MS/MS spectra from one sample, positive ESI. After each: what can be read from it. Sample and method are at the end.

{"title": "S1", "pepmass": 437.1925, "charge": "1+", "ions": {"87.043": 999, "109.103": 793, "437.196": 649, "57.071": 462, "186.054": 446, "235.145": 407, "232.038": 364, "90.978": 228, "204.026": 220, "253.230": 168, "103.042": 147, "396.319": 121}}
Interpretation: Tentative composition C24H30NaO6+. A better scan would help confirm this. Observed at 1530 s.

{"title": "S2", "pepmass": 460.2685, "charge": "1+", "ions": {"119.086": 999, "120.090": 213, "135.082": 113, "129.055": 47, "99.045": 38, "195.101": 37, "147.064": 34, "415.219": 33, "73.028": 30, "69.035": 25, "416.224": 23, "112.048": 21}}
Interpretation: Tentative composition C26H38NO6+. A better scan would help confirm this. (p = 0.85). Observed at 1530 s.

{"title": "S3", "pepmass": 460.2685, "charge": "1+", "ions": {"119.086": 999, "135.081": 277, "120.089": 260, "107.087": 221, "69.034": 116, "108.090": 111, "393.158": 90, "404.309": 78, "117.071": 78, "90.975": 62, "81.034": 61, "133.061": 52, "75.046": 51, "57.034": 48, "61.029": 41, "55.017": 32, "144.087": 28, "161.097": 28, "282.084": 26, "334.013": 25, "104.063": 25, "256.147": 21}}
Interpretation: Tentative composition C26H38NO6+. A better scan would help confirm this. (p = 0.70). Observed at 1530 s.

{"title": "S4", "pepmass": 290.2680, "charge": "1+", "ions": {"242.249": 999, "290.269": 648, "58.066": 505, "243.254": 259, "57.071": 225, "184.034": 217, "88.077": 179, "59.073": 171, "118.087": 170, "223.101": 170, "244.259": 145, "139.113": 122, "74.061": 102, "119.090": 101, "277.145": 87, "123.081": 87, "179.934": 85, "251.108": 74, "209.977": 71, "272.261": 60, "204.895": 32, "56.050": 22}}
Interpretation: Peaks explained: 242.249 C15H32NO+, 88.077 C4H10NO+, 58.066 C3H8N+, 57.071 C4H9+. C16H36NO3+; most likely C16H35NO3 as [M+H]+. No structure assigned. (p = 0.81). Observed at 1530 s.

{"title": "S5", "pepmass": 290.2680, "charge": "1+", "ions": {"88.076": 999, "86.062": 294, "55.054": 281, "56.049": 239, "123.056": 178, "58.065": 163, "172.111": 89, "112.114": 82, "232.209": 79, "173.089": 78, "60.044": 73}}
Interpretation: C16H36NO3+; most likely C16H35NO3 as [M+H]+. No structure assigned. (p = 0.73). Observed at 1530 s.
Chance of each structure: 2-[2-hydroxyethyl(3-nonoxypropyl)amino]ethanol, CCCCCCCCCOCCCN(CCO)CCO as [M+H]+ (0.09); 16-hydroxypalmitic acid, O=C(O)CCCCCCCCCCCCCCCO as [M+NH4]+ (0.07); 2-[decyl-[2-(2-hydroxyethoxy)ethyl]amino]ethanol, CCCCCCCCCCN(CCO)CCOCCO as [M+H]+ (0.06); not listed (0.78)

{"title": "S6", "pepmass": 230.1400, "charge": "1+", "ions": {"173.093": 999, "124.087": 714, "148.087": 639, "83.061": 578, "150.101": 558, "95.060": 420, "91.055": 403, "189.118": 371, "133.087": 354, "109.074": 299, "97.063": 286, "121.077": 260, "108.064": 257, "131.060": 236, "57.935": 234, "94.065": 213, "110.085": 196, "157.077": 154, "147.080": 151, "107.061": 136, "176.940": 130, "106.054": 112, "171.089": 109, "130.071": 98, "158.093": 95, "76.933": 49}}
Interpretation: Tentative composition C12H16N5+. The call may need more than this one scan. (p = 0.81). Observed at 1530 s.

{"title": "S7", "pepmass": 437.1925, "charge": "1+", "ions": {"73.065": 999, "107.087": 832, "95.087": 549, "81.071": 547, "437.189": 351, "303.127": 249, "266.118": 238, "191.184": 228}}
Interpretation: [M+Na]+ of C24H30O6; a weak lead is Eplerenone, COC(=O)C1CC2=CC(=O)CCC2(C)C23OC2CC2(C)C(CCC24CCC(=O)O4)C13 or something close to it. A better scan would help confirm this. (p = 0.57). Observed at 1531 s.
Chance of each structure for C24H30O6 [M+Na]+: Eplerenone, COC(=O)C1CC2=CC(=O)CCC2(C)C23OC2CC2(C)C(CCC24CCC(=O)O4)C13 (0.28); not listed (0.72)

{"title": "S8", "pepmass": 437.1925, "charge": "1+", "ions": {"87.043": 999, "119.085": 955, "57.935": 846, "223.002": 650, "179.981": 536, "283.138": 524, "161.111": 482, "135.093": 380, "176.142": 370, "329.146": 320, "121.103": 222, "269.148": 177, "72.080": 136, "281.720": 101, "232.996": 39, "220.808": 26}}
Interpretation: Tentative composition C24H30NaO6+. A better scan would help confirm this. Some main peaks are unassigned, so the spectrum may be mixed. Observed at 1531 s.

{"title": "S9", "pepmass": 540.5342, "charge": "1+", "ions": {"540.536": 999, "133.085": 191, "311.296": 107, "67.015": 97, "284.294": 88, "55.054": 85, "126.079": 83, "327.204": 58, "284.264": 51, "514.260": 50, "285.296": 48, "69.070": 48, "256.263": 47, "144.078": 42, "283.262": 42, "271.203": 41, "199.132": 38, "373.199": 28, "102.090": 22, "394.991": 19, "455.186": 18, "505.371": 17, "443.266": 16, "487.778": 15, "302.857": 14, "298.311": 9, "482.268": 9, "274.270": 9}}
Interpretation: Tentative composition C34H70NO3+. Observed at 1532 s.

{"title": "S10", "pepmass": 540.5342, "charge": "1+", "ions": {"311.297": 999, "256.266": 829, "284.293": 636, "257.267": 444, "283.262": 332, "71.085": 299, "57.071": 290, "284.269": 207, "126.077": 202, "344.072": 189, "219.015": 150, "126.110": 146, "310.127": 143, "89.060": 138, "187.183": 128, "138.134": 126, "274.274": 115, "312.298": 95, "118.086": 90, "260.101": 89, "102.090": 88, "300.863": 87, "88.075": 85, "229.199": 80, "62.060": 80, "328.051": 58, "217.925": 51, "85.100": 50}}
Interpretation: Fragments: 283.262 C18H35O2+, 274.274 C16H36NO2+, 57.071 C4H9+. Tentative composition C34H70NO3+. Observed at 1532 s.

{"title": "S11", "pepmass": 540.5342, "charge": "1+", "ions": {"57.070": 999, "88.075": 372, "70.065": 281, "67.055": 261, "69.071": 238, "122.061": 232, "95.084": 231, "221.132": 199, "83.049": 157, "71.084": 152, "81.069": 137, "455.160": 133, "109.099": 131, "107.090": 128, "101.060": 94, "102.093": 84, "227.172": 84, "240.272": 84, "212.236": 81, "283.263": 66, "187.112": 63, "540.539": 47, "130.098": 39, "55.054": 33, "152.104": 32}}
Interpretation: Composition C34H70NO3+; not identified further. A better scan would help confirm this. (p = 0.90). Observed at 1532 s.

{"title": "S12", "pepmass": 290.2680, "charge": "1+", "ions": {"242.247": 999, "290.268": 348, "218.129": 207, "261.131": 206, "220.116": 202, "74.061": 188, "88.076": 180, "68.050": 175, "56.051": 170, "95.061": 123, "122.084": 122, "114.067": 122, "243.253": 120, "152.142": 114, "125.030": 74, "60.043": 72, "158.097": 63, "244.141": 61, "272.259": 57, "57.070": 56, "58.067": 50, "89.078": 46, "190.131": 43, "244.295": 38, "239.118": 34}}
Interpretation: Composition C16H36NO3+; not identified further. A better scan would help confirm this. Observed at 1532 s.

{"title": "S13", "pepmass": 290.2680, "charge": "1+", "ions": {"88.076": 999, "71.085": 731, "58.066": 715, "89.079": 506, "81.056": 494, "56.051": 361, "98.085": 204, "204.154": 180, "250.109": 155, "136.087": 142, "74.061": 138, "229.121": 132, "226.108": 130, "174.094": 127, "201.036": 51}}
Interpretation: Composition C16H36NO3+; not identified further. Observed at 1532 s.

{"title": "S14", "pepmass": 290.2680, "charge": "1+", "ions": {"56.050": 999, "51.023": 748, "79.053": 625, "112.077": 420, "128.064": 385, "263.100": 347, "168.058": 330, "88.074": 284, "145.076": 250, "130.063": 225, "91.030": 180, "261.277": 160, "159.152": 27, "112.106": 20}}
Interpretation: Tentative composition C16H36NO3+. A better scan would help confirm this. Observed at 1532 s.

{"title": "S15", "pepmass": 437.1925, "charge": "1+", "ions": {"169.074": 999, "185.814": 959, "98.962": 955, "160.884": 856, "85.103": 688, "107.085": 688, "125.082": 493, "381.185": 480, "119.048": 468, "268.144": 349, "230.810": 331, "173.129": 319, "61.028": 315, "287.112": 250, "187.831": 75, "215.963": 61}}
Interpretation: Tentative composition C24H30NaO6+. A better scan would help confirm this. Some main peaks are unassigned, so the spectrum may be mixed. Observed at 1533 s.

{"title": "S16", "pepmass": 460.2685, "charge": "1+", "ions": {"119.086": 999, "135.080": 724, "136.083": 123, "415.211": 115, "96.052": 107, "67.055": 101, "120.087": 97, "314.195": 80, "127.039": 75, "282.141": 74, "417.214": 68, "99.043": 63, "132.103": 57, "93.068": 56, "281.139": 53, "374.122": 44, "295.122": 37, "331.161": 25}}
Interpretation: Losses from the precursor: C2H7N to 415.211. Tentative composition C26H38NO6+. (p = 0.68). Observed at 1533 s.

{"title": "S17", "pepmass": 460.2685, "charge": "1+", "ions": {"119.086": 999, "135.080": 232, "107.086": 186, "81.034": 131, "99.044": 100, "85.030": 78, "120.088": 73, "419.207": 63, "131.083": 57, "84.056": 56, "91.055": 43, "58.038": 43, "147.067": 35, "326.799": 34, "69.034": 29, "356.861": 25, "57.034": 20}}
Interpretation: Composition C26H38NO6+; not identified further. A better scan would help confirm this. (p = 0.90). Observed at 1533 s.

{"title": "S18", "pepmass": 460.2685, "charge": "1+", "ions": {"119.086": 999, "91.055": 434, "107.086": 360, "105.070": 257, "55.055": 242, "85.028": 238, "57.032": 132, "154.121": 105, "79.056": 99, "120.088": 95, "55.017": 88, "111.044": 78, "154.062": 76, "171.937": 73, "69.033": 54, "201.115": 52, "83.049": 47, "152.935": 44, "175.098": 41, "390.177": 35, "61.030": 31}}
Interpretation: Composition C26H38NO6+; not identified further. A better scan would help confirm this. (p = 0.90). Observed at 1533 s.

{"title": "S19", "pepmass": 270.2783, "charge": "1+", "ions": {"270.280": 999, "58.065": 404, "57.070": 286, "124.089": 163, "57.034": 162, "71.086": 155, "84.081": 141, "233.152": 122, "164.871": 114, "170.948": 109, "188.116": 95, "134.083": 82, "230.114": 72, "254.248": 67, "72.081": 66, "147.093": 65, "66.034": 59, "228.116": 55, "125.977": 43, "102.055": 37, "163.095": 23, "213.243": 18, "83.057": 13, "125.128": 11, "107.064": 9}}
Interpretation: Tentative composition C17H36NO+. (p = 0.85). Observed at 1534 s.

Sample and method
Organism: Tolypocladium inflatum
Instrument: 6545 Q-TOF LC/MS
Preparation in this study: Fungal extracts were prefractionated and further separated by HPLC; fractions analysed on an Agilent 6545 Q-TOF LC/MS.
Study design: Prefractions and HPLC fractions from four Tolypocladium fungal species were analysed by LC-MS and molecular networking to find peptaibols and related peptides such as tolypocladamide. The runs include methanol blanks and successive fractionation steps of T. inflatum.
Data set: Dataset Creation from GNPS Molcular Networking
